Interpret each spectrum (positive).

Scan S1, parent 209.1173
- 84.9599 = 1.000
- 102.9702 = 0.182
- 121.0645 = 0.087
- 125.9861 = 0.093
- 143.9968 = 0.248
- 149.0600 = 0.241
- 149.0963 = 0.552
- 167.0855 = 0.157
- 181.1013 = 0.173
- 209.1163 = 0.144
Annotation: Composition C12H17O3+; not identified further. Much of the strong signal is not assigned to this ion. tR 263 s.

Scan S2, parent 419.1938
- 148.0731 = 0.132 <C7H11NNaO+>
- 269.1625 = 0.085 <C15H22N2NaO+>
- 294.1100 = 1.000 <C16H17NNaO3+>
- 295.1130 = 0.080
- 313.1521 = 0.565 <C16H22N2NaO3+>
- 401.2310 = 0.064
- 419.1935 = 0.550 <C23H28N2NaO4+ (precursor)>
Annotation: Likely formula C23H28N2O4 ([M+Na]+, ion C23H28N2NaO4+). tR 268 s.

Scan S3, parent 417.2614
- 81.0702 = 0.061 <C6H9+>
- 95.0856 = 0.064 <C7H11+>
- 107.0857 = 0.134 <C8H11+>
- 109.1013 = 0.137 <C8H13+>
- 121.1013 = 0.060 <C9H13+>
- 159.1169 = 0.055 <C12H15+>
- 161.1319 = 0.102 <C12H17+>
- 167.0707 = 0.134 <C9H11O3+>
- 181.0490 = 0.122 <C9H9O4+>
- 417.2632 = 1.000 <C25H37O5+ (precursor)>
Annotation: Tentative composition C25H37O5+. tR 274 s.

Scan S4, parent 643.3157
- 83.0860 = 0.102 <C6H11+>
- 126.0915 = 0.289 <C7H12NO+>
- 150.0914 = 0.583 <C9H12NO+>
- 166.0689 = 0.082 <C9H12NS+>
- 167.0699 = 0.090 <C9H11O3+>
- 180.1021 = 1.000 <C10H14NO2+>
- 275.1756 = 0.344 <C16H23N2O2+>
- 303.1696 = 0.102 <C17H23N2O3+>
- 375.1361 = 0.221 <C16H25NO7S+•>
- 500.2215 = 0.315 <C26H34N3O5S+>
Annotation: Likely formula C33H46N4O7S ([M+H]+, ion C33H47N4O7S+). tR 269 s.

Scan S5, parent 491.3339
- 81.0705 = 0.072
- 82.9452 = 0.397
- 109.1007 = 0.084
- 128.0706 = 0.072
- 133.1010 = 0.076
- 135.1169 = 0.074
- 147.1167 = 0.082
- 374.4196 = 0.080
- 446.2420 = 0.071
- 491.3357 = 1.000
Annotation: Fragments with one fitting formula: 147.1167 C11H15+, 135.1169 C10H15+, 133.1010 C10H13+, 128.0706 C6H10NO2+, 109.1007 C8H13+, 81.0705 C6H9+. tR 274 s.

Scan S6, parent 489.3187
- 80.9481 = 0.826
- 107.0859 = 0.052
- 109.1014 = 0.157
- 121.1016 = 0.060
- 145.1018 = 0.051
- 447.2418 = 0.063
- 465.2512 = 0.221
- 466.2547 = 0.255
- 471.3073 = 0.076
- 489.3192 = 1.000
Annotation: Composition C27H46NaO6+; not identified further. This scan alone may not settle the call. Much of the strong signal is not assigned to this ion. tR 274 s.

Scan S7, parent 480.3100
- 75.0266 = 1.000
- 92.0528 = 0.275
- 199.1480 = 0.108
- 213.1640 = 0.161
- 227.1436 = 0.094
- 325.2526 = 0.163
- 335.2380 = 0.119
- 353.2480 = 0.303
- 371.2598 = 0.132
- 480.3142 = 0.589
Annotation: Unassigned. tR 263 s.

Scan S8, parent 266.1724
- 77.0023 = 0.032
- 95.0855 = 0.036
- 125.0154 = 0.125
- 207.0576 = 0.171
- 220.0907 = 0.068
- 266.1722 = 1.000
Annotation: Tentative composition C13H25NNaO3+. This ion alone may not settle the call. tR 260 s.

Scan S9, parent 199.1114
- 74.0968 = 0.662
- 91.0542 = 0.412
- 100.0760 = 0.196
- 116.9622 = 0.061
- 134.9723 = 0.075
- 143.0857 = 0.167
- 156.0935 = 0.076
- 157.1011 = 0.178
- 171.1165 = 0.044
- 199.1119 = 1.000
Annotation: Composition C14H15O+; not identified further. This scan alone may not settle the call. tR 265 s.

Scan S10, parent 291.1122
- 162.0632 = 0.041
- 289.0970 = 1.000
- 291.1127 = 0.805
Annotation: Tentative composition C18H15N2O2+. This scan alone may not settle the call. tR 262 s.

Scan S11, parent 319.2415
- 91.0543 = 0.059 <C7H7+>
- 95.0856 = 0.066 <C7H11+>
- 109.1012 = 0.062 <C8H13+>
- 159.1169 = 0.133 <C12H15+>
- 209.1326 = 0.146 <C16H17+>
- 211.1483 = 0.107 <C16H19+>
- 223.1483 = 0.176 <C17H19+>
- 237.1639 = 0.078 <C18H21+>
- 263.1795 = 0.130 <C20H23+>
- 319.2421 = 1.000 <C24H31+ (precursor)>
Annotation: Tentative composition C24H31+. tR 270 s.

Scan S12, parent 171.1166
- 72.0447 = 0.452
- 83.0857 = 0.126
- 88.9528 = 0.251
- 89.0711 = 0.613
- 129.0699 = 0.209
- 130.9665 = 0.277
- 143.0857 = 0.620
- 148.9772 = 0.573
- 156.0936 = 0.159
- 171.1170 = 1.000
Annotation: Composition C13H15+; not identified further. This scan alone may not settle the call. tR 262 s.

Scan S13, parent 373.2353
- 81.0701 = 0.183 <C6H9+>
- 107.0857 = 0.145 <C8H11+>
- 135.1168 = 0.166 <C10H15+>
- 145.1011 = 0.146 <C11H13+>
- 147.1170 = 0.166 <C11H15+>
- 159.1171 = 0.299 <C12H15+>
- 161.1324 = 0.223 <C12H17+>
- 213.1636 = 0.159 <C16H21+>
- 355.2633 = 1.000
- 373.2364 = 0.803 <C21H34NaO4+ (precursor)>
Annotation: Tentative composition C21H34NaO4+. tR 261 s.
Ranked candidates for C21H34O4 [M+Na]+: Tetrahydrocorticosterone, CC12CC(O)C3C(CCC4CC(O)CCC43C)C1CCC2C(=O)CO 38%; none of these 62%

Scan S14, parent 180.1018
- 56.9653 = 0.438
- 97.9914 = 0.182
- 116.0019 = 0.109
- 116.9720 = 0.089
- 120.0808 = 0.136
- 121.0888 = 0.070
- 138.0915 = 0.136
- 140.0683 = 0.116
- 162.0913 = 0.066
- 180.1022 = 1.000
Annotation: Composition C10H14NO2+; not identified further. This scan alone may not settle the call. tR 274 s.

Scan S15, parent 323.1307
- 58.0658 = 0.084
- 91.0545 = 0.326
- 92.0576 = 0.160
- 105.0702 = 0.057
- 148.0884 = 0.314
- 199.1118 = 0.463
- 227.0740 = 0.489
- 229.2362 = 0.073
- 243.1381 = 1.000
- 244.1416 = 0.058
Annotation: Fragments with one fitting formula: 105.0702 C8H9+, 91.0545 C7H7+, 58.0658 C3H8N+. Commonly read as 91.0545 (benzyl or tropylium), though other structures fit. Formula candidates: C17H23O4S+ 0.19. tR 266 s.

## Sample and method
Organism: Rattus norvegicus
MS platform: Q Exactive
Preparation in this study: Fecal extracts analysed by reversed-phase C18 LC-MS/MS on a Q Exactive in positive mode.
Run details: setting: chronic disruption of rhythms; material: feces; treatment: prebiotic diet
Dataset: ONR Primary - Rat - fecal
Repository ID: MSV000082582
